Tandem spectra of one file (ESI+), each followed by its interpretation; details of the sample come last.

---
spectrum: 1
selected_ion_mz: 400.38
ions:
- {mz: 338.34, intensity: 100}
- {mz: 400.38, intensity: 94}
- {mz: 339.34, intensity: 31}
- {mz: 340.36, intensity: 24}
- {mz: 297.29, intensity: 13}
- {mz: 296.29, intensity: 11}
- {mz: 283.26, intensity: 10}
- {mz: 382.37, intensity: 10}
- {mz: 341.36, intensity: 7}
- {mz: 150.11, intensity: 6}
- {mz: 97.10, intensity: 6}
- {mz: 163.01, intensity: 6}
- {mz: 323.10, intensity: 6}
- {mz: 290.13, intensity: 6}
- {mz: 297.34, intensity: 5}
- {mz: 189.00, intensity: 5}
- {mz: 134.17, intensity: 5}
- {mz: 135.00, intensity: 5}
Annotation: Ion formula probably C24H50NO3+. It comes off at 6.2 min.

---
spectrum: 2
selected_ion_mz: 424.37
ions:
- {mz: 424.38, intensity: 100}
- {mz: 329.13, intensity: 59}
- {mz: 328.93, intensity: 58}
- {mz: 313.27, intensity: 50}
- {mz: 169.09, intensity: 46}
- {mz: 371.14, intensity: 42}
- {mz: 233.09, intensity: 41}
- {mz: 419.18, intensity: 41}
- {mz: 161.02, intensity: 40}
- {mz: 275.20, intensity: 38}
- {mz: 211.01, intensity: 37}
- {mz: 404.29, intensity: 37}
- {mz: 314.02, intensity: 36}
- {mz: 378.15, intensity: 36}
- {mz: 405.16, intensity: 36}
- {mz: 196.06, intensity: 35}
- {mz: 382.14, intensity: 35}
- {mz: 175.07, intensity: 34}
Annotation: Ion formula probably C24H51NNaO3+. This ion alone may not settle the call. It comes off at 6.6 min.

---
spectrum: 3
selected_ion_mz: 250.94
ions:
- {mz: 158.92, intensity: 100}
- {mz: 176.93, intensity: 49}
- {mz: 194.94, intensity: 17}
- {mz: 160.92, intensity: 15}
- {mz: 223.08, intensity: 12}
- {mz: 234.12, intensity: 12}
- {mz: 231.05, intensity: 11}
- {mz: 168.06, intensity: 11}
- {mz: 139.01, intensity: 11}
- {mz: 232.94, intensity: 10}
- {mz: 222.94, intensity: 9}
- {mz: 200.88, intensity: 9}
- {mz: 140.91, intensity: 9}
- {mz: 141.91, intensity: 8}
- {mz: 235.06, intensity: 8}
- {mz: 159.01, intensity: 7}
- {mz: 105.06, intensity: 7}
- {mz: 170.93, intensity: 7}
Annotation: Reads as inorganic or metal-containing ion. It comes off at 13.2 min.

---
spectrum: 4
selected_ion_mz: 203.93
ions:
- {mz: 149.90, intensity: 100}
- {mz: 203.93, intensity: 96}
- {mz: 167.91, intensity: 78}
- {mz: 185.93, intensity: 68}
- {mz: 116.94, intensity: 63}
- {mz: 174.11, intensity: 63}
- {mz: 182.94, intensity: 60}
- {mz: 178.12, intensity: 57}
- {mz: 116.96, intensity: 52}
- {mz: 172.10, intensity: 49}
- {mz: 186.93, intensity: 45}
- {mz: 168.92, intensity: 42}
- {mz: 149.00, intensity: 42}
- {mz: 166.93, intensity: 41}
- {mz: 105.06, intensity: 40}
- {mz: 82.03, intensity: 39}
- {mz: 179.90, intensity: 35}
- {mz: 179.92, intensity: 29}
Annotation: Reads as inorganic or metal-containing ion. It comes off at 13.4 min.

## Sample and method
Source given for the study: Bacteria
MS platform: maXis
Health: cystic fibrosis
Material: bacterial culture
Medium: ISP2
Method: maXis LC-MS/MS
Study: CF sputum bacterial isolates
Keywords: Cystic Fibrosis isolates
